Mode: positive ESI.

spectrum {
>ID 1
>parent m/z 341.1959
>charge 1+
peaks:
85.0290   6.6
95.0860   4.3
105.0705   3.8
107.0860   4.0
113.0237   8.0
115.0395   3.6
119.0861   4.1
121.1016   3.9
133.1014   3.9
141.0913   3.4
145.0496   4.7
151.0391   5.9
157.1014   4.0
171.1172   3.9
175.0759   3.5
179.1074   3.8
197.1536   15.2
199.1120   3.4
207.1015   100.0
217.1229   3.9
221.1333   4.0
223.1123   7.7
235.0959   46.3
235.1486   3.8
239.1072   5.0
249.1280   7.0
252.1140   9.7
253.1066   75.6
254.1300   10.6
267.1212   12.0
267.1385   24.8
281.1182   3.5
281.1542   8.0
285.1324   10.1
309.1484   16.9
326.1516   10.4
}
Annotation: Best ion formula, uncertain: C18H29O6+. A better scan would help confirm this. Retention 9.9 min.

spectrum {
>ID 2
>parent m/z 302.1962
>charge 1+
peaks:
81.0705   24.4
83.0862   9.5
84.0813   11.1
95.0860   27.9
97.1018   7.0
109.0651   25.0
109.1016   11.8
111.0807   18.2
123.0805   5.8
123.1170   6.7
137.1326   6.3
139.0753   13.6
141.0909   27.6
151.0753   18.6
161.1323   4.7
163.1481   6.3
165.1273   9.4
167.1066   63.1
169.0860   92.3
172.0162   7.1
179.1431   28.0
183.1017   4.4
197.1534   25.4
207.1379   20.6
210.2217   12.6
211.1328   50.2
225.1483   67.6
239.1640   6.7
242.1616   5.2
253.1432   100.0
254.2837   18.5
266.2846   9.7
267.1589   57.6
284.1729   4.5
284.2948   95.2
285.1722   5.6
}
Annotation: Precursor loses C3H9NO2 to 211.1328. Likely formula C15H24O5 ([M+NH4]+, ion C15H28NO5+). Estimated probability 0.96. Retention 10.0 min.

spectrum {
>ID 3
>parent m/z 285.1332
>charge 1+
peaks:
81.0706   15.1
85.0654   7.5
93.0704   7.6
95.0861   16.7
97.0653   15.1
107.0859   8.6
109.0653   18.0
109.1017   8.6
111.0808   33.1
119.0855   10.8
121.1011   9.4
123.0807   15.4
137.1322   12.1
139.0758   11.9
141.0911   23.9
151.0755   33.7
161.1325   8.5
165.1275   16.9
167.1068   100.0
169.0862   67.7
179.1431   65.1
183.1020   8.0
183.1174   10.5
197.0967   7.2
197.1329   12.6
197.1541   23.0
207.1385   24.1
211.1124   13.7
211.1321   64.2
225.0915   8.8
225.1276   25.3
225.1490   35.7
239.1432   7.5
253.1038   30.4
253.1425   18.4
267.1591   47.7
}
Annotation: Precursor loses C6H10O4 to 139.0758, C6H10O5 to 123.0807. Best ion formula, uncertain: C14H21O6+. Estimated probability 0.83. Retention 9.9 min.

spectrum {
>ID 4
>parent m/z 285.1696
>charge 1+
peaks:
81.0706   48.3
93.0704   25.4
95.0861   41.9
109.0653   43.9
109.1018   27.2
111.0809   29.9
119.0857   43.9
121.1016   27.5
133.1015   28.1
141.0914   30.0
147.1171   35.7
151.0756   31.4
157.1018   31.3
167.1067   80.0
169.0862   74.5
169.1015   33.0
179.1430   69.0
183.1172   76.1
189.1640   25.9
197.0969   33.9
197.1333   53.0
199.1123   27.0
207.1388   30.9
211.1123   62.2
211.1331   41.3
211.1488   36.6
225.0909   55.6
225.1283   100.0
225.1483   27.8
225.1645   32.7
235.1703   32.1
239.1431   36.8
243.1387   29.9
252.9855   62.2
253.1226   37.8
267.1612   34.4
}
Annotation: Precursor loses H2O to 267.1612, C2H4O2 to 225.1483. Likely formula C15H24O5 ([M+H]+, ion C15H25O5+). Estimated probability 0.88. Retention 10.0 min.

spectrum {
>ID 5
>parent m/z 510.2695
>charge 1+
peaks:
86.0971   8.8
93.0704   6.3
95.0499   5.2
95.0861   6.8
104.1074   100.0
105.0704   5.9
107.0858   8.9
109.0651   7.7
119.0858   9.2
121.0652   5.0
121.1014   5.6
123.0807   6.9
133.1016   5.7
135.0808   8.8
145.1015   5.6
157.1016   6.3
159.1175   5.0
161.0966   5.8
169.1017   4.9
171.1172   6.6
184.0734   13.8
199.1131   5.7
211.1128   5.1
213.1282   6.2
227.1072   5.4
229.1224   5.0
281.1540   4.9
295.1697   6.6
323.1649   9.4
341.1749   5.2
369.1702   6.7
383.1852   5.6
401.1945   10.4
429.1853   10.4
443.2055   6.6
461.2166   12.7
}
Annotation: Best ion formula, uncertain: C26H40NO9+. Estimated probability 0.64. Retention 10.0 min.

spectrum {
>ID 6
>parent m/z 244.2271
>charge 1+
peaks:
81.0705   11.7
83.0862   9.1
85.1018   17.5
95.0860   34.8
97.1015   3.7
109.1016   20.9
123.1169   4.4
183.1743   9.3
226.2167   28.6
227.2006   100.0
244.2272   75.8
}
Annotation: Precursor loses NH3 to 227.2006, H2O to 226.2167. Tentatively N-lauroylethanolamine, CCCCCCCCCCCC(=O)NCCO or a related isomer (C14H29NO2, [M+H]+). Estimated probability 0.52. Retention 9.8 min.
Ranked candidates for C14H29NO2 [M+H]+: N-lauroylethanolamine, CCCCCCCCCCCC(=O)NCCO, p=0.52; N-(3-hydroxypropyl)undecanamide, CCCCCCCCCCC(=O)NCCCO, p=0.11; 2-aminoethyl dodecanoate, CCCCCCCCCCCC(=O)OCCN, p=0.05; other, p=0.32

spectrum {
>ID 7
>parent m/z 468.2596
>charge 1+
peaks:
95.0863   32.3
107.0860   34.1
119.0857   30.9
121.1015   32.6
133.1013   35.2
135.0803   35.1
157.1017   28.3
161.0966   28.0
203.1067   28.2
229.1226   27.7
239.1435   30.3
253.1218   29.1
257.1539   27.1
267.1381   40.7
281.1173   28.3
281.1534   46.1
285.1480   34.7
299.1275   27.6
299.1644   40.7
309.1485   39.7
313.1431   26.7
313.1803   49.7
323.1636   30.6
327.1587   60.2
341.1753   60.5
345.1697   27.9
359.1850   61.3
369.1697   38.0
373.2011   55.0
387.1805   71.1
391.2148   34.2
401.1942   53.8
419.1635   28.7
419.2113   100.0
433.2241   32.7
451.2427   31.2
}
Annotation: Precursor loses H2O + NH3 to 433.2241. Likely formula C24H34O8 ([M+NH4]+, ion C24H38NO8+). Estimated probability 0.96. Retention 9.9 min.

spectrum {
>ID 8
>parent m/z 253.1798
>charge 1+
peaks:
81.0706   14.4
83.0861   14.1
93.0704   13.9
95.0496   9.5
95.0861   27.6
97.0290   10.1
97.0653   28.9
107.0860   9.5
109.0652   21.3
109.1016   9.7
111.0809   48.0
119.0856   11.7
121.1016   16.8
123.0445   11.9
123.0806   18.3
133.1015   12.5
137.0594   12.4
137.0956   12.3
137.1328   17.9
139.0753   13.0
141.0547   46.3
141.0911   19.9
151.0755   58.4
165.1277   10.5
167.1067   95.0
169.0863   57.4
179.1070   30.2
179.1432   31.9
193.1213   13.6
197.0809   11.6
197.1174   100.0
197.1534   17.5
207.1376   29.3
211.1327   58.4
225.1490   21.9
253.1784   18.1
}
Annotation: Precursor loses C2H4 to 225.1490, C3H6 to 211.1327, C2H6O to 207.1376, C4H8 to 197.1174. Likely formula C15H24O3 ([M+H]+, ion C15H25O3+). Estimated probability 0.73. Retention 9.9 min.

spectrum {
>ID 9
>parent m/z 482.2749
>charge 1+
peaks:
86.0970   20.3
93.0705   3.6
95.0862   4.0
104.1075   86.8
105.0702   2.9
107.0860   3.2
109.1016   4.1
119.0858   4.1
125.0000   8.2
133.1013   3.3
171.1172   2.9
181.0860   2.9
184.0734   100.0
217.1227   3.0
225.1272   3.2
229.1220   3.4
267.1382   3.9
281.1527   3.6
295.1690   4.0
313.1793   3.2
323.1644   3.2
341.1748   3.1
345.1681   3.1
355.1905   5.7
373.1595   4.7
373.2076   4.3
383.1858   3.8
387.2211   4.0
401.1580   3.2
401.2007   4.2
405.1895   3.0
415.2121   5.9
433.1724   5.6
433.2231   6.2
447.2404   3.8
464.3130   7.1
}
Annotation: Small ions: 104.1075 C5H14NO+, 86.0970 C5H12N+. Tentative formulas, best first: C25H40NO8+ (score 0.64, explains 67%). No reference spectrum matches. Retention 9.9 min.

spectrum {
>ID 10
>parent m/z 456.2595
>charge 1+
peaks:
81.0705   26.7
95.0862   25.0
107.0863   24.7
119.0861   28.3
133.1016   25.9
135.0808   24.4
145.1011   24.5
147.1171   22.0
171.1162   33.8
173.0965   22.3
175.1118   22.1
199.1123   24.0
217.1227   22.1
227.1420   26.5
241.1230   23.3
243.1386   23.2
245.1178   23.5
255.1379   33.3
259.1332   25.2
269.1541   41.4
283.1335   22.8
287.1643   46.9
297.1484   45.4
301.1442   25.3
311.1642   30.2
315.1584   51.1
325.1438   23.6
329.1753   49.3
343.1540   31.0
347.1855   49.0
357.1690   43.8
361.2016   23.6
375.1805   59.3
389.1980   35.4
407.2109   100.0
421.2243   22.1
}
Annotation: Precursor loses H2O + NH3 to 421.2243. Likely formula C23H34O8 ([M+NH4]+, ion C23H38NO8+). Estimated probability 0.95. Retention 9.9 min.

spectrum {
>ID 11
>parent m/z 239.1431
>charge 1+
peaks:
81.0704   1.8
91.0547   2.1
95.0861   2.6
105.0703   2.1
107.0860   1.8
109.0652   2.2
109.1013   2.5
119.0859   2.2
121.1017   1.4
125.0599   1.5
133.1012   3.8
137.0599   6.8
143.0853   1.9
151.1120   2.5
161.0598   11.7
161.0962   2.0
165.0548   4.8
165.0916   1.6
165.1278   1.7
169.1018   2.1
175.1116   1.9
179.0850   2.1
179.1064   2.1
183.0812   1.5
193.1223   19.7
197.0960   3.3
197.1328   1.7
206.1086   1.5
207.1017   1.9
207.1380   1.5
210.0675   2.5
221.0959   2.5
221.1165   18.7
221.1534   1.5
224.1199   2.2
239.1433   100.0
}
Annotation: Precursor loses C3H6 to 197.0960, C6H6 to 161.0962. Best ion formula, uncertain: C17H19O+. A better scan would help confirm this. Retention 9.9 min.

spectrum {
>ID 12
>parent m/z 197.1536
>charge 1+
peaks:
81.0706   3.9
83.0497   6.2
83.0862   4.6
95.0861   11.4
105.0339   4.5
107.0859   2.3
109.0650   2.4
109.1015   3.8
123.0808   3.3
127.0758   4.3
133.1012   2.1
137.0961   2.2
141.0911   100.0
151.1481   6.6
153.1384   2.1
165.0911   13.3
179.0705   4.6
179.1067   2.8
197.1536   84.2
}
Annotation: Precursor loses C4H8 to 141.0911. Likely formula C12H20O2 ([M+H]+, ion C12H21O2+). Estimated probability 0.87. Retention 10.0 min.

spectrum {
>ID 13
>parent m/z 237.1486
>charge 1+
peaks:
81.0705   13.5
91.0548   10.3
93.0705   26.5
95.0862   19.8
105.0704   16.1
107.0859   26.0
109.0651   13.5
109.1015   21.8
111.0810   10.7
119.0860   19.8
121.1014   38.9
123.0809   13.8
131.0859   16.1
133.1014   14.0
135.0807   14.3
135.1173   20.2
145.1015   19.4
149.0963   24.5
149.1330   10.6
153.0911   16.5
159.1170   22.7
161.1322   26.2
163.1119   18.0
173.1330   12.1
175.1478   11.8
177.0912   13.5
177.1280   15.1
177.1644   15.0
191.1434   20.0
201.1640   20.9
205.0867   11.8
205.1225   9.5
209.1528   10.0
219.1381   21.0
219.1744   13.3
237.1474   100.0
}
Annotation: Precursor loses H2O to 219.1381, CH2O2 to 191.1434, C2H4O2 to 177.1280, CH2O2 + H2O to 173.1330. Small ions: 121.1014 C9H13+, 107.0859 C8H11+, 93.0705 C7H9+. No formula scored well. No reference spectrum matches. Retention 10.0 min.

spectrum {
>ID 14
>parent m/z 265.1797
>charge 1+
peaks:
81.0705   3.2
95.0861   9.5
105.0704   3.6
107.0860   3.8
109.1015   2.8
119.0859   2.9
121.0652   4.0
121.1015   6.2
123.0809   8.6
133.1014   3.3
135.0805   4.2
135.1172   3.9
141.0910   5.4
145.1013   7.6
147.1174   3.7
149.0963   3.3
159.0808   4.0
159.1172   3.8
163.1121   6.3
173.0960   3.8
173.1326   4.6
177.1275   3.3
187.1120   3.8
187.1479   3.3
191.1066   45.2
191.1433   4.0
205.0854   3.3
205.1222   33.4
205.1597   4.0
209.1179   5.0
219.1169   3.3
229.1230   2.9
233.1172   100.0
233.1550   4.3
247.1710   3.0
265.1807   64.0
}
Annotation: The ion is C16H25O3+. Retention 10.0 min.

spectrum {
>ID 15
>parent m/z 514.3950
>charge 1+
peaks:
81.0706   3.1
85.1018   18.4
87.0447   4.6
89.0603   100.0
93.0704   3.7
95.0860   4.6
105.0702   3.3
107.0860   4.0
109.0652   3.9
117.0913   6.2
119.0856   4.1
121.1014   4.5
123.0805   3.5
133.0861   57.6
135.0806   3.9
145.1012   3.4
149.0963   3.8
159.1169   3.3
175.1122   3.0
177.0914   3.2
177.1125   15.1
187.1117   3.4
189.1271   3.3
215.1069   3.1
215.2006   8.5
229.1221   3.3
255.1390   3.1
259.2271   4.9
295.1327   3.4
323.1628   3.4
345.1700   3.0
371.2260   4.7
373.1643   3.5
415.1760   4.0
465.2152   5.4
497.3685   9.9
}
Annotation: Tentatively CCCCCCCCCOCCOCCOCCOCCOCCOCCOCCOCCO or a related isomer (C25H52O9, [M+NH4]+). Estimated probability 0.50. Retention 10.0 min.
Ranked candidates for C25H52O9 [M+NH4]+: CCCCCCCCCOCCOCCOCCOCCOCCOCCOCCOCCO, p=0.27; other, p=0.73

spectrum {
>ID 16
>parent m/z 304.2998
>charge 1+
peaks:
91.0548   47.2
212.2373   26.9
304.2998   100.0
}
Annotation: Benzododecinium, CCCCCCCCCCCC[N+](C)(C)Cc1ccccc1 or a close isomer (C21H38N, [M]+). Estimated probability 0.97. Retention 10.0 min.
Ranked candidates for C21H38N [M]+: Benzododecinium, CCCCCCCCCCCC[N+](C)(C)Cc1ccccc1, p=0.97; other, p=0.03

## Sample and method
Source given for the study: environmental samples
Mass spectrometer: Q Exactive
Preparation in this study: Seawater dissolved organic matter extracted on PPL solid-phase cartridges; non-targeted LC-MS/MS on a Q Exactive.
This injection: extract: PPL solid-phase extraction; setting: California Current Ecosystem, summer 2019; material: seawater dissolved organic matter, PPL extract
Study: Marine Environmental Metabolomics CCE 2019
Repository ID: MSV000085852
